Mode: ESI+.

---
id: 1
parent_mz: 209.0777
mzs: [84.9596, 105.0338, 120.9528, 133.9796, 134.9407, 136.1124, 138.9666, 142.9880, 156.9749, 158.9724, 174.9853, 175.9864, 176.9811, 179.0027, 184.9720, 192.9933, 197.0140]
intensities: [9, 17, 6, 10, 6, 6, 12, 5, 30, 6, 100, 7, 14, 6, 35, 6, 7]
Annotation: Likely inorganic or metal-containing ion. This scan alone may not settle the call. It comes off at 2.0 min.

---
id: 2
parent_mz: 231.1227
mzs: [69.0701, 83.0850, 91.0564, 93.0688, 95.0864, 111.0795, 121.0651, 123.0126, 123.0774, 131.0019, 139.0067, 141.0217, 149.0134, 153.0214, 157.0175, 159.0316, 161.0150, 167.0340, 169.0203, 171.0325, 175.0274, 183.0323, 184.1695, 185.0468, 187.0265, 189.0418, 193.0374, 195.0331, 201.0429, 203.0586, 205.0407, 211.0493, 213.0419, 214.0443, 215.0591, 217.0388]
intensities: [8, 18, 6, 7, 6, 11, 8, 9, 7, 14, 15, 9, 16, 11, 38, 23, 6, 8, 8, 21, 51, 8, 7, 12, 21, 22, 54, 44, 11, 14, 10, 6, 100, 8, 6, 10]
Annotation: Ion formula probably C11H19O5+. This scan alone may not settle the call. Much of the strong signal is not assigned to this ion. It comes off at 3.0 min.

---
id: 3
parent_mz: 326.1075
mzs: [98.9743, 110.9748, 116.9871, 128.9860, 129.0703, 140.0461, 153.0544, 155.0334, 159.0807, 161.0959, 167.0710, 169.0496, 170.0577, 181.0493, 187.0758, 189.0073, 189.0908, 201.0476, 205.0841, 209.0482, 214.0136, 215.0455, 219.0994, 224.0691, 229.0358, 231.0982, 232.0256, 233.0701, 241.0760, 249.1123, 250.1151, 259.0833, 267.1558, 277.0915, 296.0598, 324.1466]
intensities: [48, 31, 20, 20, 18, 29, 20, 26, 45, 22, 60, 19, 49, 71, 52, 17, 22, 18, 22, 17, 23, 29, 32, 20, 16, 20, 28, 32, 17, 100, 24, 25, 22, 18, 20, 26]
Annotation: Tentative formulas, best first: C15H20NO5S+ (score 0.08, explains 79%). It comes off at 3.3 min.

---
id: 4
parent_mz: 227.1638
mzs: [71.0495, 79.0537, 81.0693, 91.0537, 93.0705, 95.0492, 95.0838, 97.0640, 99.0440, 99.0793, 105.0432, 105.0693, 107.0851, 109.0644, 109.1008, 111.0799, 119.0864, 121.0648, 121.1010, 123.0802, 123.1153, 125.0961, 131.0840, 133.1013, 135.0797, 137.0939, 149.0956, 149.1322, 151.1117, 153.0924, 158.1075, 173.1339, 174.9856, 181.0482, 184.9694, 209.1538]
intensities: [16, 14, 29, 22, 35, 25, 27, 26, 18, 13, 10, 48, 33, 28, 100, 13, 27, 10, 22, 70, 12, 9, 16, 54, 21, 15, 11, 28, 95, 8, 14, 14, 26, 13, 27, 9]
ann: ["C4H7O+", "C6H7+", "C6H9+", "C7H7+", "C7H9+", "C6H7O+", "C7H11+", "C6H9O+", "C5H7O2+", "C6H11O+", null, "C8H9+", "C8H11+", "C7H9O+", "C8H13+", "C7H11O+", "C9H11+", "C8H9O+", "C9H13+", "C8H11O+", "C9H15+", "C8H13O+", "C10H11+ (loss of C3H12O3)", "C10H13+ (loss of C3H10O3)", null, null, "C10H13O+ (loss of C3H10O2)", "C11H17+ (loss of C2H6O3)", "C10H15O+ (loss of C3H8O2)", "C9H13O2+ (loss of C4H10O)", null, "C13H17+ (loss of 3 H2O)", null, null, null, "C13H21O2+ (loss of H2O)"]
Annotation: Likely formula C13H22O3 ([M+H]+, ion C13H23O3+). It comes off at 3.3 min.
Candidates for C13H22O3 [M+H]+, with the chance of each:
6,6-dimethyl-2,5,10-undecanetrione, CC(=O)CCCC(C)(C)C(=O)CCC(C)=O, p=18%
other, p=82%

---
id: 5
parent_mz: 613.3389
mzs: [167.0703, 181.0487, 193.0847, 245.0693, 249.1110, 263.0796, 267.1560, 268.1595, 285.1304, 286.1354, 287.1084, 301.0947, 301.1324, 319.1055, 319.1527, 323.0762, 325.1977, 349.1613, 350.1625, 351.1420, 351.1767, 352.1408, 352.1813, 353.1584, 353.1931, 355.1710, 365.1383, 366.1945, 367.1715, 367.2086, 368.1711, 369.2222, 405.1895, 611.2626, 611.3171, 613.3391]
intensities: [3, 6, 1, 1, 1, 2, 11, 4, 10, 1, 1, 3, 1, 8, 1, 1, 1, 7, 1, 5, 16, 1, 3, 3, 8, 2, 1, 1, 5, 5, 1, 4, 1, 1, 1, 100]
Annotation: Ion formula C26H54NaO14+; adduct and structure open. This ion alone may not settle the call. It comes off at 3.4 min.

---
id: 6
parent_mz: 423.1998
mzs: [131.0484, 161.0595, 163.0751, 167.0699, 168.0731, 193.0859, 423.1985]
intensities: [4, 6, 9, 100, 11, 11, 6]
ann: ["C9H7O+", "C10H9O2+", "C10H11O2+", "C9H11O3+", null, "C11H13O3+", "C22H31O8+ (precursor)"]
Annotation: Tentatively 5,5'-Dimethoxysecoisolariciresinol, COc1cc(CC(CO)C(CO)Cc2cc(OC)c(O)c(OC)c2)cc(OC)c1O (C22H30O8, [M+H]+). Likely class: Dibenzylbutane lignans. It comes off at 3.5 min.
Candidates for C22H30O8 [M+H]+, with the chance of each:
5,5'-Dimethoxysecoisolariciresinol, COc1cc(CC(CO)C(CO)Cc2cc(OC)c(O)c(OC)c2)cc(OC)c1O, p=55%
COc1cc(CC(O)C(O)CC(O)CCc2cc(OC)c(O)c(OC)c2)ccc1O, p=4%
other, p=41%

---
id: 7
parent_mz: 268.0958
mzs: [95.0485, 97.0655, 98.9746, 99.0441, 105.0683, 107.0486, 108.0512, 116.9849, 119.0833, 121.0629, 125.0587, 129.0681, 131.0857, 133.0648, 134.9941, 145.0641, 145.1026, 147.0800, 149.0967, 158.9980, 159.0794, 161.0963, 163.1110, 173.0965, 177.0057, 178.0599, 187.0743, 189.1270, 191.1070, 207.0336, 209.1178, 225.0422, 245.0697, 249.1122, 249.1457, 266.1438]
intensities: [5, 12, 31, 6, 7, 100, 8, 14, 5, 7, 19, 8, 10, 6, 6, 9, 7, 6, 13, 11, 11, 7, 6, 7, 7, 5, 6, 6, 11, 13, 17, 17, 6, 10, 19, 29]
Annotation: Unassigned. It comes off at 3.6 min.

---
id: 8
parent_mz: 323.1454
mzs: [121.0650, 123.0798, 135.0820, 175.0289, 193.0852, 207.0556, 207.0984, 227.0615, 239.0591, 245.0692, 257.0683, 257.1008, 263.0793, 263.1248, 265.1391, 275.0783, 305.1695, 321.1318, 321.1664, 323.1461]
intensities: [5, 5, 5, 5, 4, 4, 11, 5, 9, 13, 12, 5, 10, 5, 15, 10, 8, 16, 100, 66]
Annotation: Ion formula probably C15H24NaO6+. This spectrum alone may not be enough to confirm it. It comes off at 3.8 min.

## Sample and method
Sample origin: Homo sapiens
Acquired on: impact
Preparation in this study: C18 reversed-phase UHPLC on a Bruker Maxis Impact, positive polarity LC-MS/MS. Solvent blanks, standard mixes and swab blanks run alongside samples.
This injection: method: C18 RP-UHPLC, positive mode, Bruker Maxis Impact
Data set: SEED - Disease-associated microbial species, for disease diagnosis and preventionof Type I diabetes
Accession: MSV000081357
